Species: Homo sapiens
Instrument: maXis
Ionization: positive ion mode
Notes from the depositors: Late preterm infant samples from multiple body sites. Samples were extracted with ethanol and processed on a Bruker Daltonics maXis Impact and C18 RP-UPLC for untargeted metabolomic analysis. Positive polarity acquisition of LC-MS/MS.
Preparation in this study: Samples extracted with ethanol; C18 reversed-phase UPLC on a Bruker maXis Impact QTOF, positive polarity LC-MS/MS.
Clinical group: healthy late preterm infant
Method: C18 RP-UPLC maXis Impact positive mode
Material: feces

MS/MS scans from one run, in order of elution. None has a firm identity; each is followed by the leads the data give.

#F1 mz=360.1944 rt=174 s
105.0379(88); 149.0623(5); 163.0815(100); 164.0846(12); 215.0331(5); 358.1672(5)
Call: Tentative composition C19H26N3O4+. A better scan would help confirm this. Much of the strong signal is not assigned to this ion.

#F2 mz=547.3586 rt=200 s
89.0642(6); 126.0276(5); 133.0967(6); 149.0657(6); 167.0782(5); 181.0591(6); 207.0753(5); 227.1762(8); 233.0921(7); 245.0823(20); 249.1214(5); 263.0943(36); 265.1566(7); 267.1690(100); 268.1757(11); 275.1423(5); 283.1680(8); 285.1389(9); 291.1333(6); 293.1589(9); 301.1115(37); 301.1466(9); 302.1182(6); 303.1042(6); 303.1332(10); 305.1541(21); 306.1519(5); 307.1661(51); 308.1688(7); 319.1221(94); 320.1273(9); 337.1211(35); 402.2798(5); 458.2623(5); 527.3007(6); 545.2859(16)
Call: Low-mass fragments fit 133.0967 C5H13N2O2+. Tentative formulas, best first: C31H51N2O4S+ (score 0.08, explains 92%). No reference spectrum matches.

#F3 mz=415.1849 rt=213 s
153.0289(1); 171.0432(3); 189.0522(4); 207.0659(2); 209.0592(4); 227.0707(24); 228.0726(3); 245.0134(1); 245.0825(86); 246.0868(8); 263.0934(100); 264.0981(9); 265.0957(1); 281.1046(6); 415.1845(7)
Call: Tentative formulas, best first: C22H27N2O6+ (score 0.10, explains 98%). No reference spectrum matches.

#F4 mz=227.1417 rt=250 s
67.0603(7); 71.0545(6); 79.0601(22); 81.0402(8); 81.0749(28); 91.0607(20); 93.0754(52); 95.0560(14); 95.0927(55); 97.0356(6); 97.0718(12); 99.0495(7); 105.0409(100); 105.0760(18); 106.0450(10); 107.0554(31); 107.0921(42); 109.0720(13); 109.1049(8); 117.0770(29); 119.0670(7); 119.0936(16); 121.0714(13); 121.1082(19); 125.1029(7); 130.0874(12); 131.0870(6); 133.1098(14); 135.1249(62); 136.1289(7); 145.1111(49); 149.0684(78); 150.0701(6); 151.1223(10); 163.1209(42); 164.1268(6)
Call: Low-mass fragments fit 131.0870 C10H11+, 130.0874 C6H12NO2+. Formula: undetermined. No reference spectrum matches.

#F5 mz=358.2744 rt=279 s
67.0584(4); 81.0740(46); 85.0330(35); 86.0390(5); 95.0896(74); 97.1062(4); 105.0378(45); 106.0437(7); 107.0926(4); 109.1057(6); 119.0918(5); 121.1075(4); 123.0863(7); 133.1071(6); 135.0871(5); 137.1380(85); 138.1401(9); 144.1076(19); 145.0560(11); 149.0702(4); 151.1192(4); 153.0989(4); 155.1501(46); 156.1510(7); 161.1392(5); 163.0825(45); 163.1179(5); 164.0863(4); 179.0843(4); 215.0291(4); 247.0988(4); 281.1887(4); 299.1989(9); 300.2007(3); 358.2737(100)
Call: Tentative composition C23H36NO2+. This ion alone may not settle the call. Much of the strong signal is not assigned to this ion.

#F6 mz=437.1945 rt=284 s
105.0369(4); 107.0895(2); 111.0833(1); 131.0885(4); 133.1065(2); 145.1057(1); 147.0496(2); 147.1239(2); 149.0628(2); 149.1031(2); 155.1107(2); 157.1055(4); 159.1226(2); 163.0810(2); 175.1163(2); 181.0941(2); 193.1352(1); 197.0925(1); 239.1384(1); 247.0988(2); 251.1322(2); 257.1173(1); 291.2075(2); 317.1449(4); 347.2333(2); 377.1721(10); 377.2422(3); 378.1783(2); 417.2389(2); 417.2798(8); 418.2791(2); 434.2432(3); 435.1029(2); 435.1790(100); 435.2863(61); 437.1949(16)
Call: Tentative composition C24H30NaO6+.

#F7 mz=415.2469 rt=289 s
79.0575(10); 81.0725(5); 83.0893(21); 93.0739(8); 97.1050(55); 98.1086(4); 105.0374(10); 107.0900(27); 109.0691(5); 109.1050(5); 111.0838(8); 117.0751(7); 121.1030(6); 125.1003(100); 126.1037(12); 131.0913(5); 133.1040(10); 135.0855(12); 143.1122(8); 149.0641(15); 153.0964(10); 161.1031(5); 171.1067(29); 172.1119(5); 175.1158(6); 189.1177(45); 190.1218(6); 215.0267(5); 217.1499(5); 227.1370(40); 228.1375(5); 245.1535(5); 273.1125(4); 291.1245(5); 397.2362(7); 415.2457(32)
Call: Tentative composition C23H36NaO5+. This ion alone may not settle the call. Much of the strong signal is not assigned to this ion.

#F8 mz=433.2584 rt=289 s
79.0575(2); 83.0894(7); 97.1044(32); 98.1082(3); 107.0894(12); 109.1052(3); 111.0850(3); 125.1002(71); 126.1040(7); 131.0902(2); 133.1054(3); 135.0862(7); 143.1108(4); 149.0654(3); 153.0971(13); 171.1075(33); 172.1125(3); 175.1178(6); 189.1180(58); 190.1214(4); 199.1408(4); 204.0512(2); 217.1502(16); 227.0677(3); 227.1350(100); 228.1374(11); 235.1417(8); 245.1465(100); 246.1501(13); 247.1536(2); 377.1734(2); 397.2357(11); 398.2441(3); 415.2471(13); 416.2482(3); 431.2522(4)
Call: Neutral losses: H2O to 415.2471, 2 H2O to 397.2357. Formula: undetermined. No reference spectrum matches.

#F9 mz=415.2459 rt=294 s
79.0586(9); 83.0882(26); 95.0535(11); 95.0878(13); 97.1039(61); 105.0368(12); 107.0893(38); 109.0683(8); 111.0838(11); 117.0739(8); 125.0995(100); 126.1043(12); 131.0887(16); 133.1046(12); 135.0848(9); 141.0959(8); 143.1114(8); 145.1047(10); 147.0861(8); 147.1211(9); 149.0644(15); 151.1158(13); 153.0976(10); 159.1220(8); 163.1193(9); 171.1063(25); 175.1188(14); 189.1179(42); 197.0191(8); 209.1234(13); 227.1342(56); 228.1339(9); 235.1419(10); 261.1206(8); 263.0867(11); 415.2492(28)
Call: Tentative composition C23H36NaO5+. This ion alone may not settle the call. Much of the strong signal is not assigned to this ion.

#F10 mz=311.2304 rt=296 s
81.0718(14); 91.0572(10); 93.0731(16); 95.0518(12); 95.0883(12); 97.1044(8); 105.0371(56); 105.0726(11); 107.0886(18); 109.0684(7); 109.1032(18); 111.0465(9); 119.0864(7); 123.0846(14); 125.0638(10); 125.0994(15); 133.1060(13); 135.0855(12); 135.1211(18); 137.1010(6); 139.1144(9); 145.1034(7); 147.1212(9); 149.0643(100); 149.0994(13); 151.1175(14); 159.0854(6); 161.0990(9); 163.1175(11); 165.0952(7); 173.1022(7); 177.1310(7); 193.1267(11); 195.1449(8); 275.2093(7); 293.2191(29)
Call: Neutral losses: H2O to 293.2191. Formula: undetermined. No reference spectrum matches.

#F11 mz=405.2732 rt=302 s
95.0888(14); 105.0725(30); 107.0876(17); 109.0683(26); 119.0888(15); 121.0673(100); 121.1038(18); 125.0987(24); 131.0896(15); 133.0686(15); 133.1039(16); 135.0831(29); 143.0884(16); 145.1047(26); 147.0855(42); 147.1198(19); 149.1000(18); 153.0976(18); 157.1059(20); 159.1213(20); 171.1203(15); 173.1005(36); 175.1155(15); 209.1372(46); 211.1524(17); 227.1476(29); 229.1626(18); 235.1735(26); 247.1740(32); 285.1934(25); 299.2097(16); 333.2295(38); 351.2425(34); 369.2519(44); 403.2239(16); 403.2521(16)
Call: Neutral losses: 2 H2O to 369.2519, 3 H2O to 351.2425. Formula: undetermined. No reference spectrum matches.

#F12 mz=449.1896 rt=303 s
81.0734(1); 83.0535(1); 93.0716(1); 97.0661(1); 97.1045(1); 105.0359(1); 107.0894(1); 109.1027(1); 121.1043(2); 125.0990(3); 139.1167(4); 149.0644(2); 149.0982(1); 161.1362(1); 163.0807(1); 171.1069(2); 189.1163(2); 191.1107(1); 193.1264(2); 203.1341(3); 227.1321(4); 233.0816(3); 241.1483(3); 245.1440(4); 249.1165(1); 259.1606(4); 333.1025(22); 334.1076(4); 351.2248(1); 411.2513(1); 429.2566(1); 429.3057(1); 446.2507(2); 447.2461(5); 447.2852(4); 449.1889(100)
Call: Low-mass fragments fit 109.1027 C8H13+, 97.0661 C6H9O+. Formula: undetermined. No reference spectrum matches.

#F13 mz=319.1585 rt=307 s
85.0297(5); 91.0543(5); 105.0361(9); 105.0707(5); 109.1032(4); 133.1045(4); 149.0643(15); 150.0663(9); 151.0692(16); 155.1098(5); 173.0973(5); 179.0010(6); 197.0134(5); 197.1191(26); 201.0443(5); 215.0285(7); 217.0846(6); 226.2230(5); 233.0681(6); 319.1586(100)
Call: Low-mass fragments fit 105.0707 C8H9+, 91.0543 C7H7+, 85.0297 C4H5O2+. Formula: undetermined. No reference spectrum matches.

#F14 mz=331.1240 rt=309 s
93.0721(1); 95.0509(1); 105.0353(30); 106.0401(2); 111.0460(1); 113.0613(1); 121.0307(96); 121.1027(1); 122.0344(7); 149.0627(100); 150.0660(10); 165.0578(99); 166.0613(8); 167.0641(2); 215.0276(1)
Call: Tentative formulas, best first: C16H19N4O2S+ (score 0.18, explains 94%). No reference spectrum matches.

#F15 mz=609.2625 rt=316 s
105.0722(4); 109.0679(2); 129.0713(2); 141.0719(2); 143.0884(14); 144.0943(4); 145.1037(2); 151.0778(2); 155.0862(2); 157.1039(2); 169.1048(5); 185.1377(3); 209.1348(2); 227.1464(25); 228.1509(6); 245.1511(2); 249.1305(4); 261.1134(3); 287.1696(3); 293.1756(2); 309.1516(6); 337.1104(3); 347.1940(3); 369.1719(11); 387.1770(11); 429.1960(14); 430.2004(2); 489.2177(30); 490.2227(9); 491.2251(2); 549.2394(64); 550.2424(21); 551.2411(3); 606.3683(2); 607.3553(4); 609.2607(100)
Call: Neutral losses: C2H4O2 to 549.2394, C6H12O6 to 429.1960. Formula: undetermined. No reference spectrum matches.

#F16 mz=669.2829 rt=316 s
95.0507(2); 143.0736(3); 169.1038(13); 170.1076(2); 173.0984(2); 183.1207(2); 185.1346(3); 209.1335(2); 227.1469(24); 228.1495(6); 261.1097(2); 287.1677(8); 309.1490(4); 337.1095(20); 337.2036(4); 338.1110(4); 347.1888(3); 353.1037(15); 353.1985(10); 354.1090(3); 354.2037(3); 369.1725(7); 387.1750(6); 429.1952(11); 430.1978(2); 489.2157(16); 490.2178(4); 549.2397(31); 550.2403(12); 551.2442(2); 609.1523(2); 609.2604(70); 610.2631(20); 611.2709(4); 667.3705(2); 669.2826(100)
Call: Neutral losses: C2H4O2 to 609.2604, C6H12O6 to 489.2157. Formula: undetermined. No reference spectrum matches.
